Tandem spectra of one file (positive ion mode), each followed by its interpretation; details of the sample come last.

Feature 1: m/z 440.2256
# Major [above 40% of base peak]
423.2047 / 405.1906 / 391.1762 / 373.1632 [C21H25O6+] / 345.1677 [C20H25O5+] / 331.1523 [C19H23O5+] / 313.1427 [C19H21O4+] / 285.1476
# Moderate [10-40%]
391.1339 / 387.1775 [C22H27O6+] / 377.1951 / 377.1559 / 363.1791 [C20H27O6+] / 363.1405 / 359.1457 / 355.1523 [C21H23O5+] / 349.1648 [C22H23NO3+•] / 345.1307 [C19H21O6+] / 331.1158 / 327.1568 [C20H23O4+] / 317.1738 [C19H25O4+] / 317.1359 / 313.1045 / 299.1635 [C19H23O3+] / 299.1263 / 295.1311 [C19H19O3+] / 285.1101 / 275.1254 [C16H19O4+] / 271.1317 / 267.1364 / 239.1411 [C17H19O+] / 229.1202 [C15H17O2+] / 215.1052 [C14H15O2+] / 187.1111 [C13H15O+] / 177.0901 [C11H13O2+] / 161.0954 [C11H13O+]
Interpretation: The ion is C22H34NO8+. RT 7.5 min.

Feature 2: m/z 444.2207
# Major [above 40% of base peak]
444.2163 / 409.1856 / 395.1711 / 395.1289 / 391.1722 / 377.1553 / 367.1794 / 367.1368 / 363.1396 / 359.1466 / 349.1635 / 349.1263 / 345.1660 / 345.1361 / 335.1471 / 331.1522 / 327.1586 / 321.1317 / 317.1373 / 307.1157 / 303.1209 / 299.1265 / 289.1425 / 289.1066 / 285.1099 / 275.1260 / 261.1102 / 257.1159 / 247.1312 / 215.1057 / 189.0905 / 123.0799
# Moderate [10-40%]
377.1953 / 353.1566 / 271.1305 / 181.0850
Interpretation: Reads as calcium adduct ion (CaC16H37N4O6Na+). RT 7.5 min.

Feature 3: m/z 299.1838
# Major [above 40% of base peak]
249.1473 [C15H21O3+] / 221.1523 [C14H21O2+] / 203.1421 [C14H19O+] / 81.0695 [C6H9+]
# Moderate [10-40%]
267.1577 [C15H23O4+] / 267.1215 / 249.1103 / 235.0950 / 231.1367 [C15H19O2+] / 221.1177 / 207.1007 / 193.1213 [C12H17O2+] / 189.0902 / 187.1471 [C14H19+] / 185.1315 [C14H17+] / 179.1058 [C11H15O2+] / 175.1471 [C13H19+] / 165.0901 [C10H13O2+] / 161.1317 [C12H17+] / 161.0952 [C11H13O+] / 151.0745 [C9H11O2+] / 147.0798 [C10H11O+] / 139.0746 [C8H11O2+] / 137.0953 [C9H13O+] / 135.0796 [C9H11O+] / 133.1007 [C10H13+] / 125.0954 [C8H13O+] / 123.0798 [C8H11O+] / 121.1004 [C9H13+] / 121.0641 [C8H9O+] / 119.0849 [C9H11+] / 107.0850 [C8H11+] / 95.0850 [C7H11+] / 93.0694 [C7H9+] / 79.0537 [C6H7+] / 67.0540 [C5H7+]
Interpretation: C16H27O5+; most likely C16H26O5 as [M+H]+. No structure assigned. RT 7.5 min.

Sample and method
Source given for the study: environmental samples
Material: algae extract 5% in marine DOM
Method: laboratory 30
Extract: PPL solid-phase extraction
Title: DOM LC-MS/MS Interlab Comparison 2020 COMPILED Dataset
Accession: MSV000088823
